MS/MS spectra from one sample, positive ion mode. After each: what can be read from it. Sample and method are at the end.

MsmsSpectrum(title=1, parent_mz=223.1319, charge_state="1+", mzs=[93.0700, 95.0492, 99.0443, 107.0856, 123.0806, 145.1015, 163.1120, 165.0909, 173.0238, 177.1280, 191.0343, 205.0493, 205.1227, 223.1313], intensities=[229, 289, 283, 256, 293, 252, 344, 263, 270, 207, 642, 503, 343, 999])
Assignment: Precursor loses H2O to 205.1227, C2H4O2 to 163.1120. Fragments with one fitting formula: 163.1120 C11H15O+, 145.1015 C11H13+, 123.0806 C8H11O+, 107.0856 C8H11+, 99.0443 C5H7O2+, 95.0492 C6H7O+, 93.0700 C7H9+. RT = 2.8 min

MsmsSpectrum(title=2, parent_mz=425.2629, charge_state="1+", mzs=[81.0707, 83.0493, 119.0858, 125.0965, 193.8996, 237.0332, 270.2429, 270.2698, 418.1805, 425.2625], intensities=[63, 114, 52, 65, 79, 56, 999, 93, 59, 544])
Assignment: Fragments with one fitting formula: 125.0965 C8H13O+, 119.0858 C9H11+, 83.0493 C5H7O+. RT = 4.0 min

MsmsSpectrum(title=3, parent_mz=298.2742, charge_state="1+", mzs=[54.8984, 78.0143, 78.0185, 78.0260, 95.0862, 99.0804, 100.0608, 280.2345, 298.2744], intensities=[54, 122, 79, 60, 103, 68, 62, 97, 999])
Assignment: The ion is C18H36NO2+. RT = 4.4 min

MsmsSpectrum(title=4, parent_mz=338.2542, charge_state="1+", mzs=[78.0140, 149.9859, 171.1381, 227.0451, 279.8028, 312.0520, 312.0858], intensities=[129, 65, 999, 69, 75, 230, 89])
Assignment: Tentative composition C16H36NO6+. This ion alone may not settle the call. RT = 4.4 min.
Peak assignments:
171.1381 = C10H19O2+ (C6H17NO4 lost)

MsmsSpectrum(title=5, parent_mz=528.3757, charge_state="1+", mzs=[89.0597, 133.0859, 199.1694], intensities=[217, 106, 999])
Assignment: Tentative formulas, best first: C25H54NO10+ 0.19. Fragments with one fitting formula: 133.0859 C6H13O3+, 89.0597 C4H9O2+. RT = 4.7 min

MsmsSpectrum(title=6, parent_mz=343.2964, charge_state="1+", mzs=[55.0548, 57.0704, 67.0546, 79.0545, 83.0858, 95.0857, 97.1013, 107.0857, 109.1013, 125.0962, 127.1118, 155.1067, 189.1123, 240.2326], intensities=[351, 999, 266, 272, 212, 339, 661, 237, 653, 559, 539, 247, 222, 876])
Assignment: Tentative composition C19H39N2O3+. RT = 4.9 min.
Peak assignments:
55.0548 = C4H7+
57.0704 = C4H9+
67.0546 = C5H7+
79.0545 = C6H7+
83.0858 = C6H11+
95.0857 = C7H11+
97.1013 = C7H13+
107.0857 = C8H11+
109.1013 = C8H13+
125.0962 = C8H13O+
127.1118 = C8H15O+
155.1067 = C9H15O2+ (C10H24N2O lost)
240.2326 = C15H30NO+ (C4H9NO2 lost)

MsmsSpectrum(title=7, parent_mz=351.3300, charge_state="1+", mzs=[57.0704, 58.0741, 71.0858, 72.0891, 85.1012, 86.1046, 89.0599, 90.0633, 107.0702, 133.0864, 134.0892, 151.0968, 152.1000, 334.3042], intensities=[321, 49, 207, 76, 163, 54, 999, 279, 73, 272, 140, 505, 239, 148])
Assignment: Likely formula C19H40O4 ([M+NH4]+, ion C19H44NO4+). The selected precursor is its M+1 isotope peak. RT = 5.5 min

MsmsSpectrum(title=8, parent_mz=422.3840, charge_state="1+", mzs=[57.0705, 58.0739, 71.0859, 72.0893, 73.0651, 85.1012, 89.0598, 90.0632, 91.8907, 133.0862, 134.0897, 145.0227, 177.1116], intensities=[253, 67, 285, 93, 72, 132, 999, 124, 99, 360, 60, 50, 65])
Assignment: Tentatively 2-[2-[2-(2-pentadecoxyethoxy)ethoxy]ethoxy]ethanol, CCCCCCCCCCCCCCCOCCOCCOCCOCCO or a related isomer (C23H48O5, [M+NH4]+). Likely class: Organooxygen compounds. RT = 5.5 min.
Peak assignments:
57.0705 = C4H9+
71.0859 = C5H11+
73.0651 = C4H9O+
85.1012 = C6H13+
Structure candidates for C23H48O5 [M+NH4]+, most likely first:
35% 2-[2-[2-(2-pentadecoxyethoxy)ethoxy]ethoxy]ethanol, CCCCCCCCCCCCCCCOCCOCCOCCOCCO
65% not listed

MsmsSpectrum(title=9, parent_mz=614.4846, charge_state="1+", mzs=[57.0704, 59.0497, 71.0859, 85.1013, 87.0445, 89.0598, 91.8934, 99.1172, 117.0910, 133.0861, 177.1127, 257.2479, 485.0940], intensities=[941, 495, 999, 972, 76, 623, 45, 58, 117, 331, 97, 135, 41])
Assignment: Tentatively CCCCCCCCCCCCCOCCOCCOCCOCCOCCOCCOCCOCCOCCO or a related isomer (C31H64O10, [M+NH4]+). Likely class: Organooxygen compounds. RT = 6.0 min.
Peak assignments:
57.0704 = C4H9+
59.0497 = C3H7O+
71.0859 = C5H11+
85.1013 = C6H13+
87.0445 = C4H7O2+
89.0598 = C4H9O2+
99.1172 = C7H15+
117.0910 = C6H13O2+
133.0861 = C6H13O3+
177.1127 = C8H17O4+
257.2479 = C16H33O2+
Structure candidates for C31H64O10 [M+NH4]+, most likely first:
9% CCCCCCCCCCCCCOCCOCCOCCOCCOCCOCCOCCOCCOCCO
7% CCCCCCCCCCOCC(C)OCC(C)OCC(C)OCCOCCOCCOCCOCCOCCO
5% CCCCCCCOCC(C)OCC(C)OCC(C)OCC(C)OCC(C)OCC(C)OCCOCCOCCO (in silico)
79% not listed

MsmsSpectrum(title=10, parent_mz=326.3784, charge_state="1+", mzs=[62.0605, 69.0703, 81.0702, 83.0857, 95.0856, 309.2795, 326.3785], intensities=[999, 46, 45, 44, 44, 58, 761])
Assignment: Tentative composition C22H48N+. This spectrum alone may not be enough to confirm it. Some main peaks are unassigned, so the spectrum may be mixed. RT = 6.2 min

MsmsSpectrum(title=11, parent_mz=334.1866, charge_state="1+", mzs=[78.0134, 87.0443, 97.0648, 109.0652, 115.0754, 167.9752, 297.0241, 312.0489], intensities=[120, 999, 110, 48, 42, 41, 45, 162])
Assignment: Tentative formulas, best first: C15H28NO7+ 0.40. Fragments with one fitting formula: 97.0648 C6H9O+, 87.0443 C4H7O2+. RT = 6.6 min

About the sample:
Species: Homo sapiens
MS platform: Q Exactive
This injection: material: skin swab
Project: Pharm vs Control Skin study
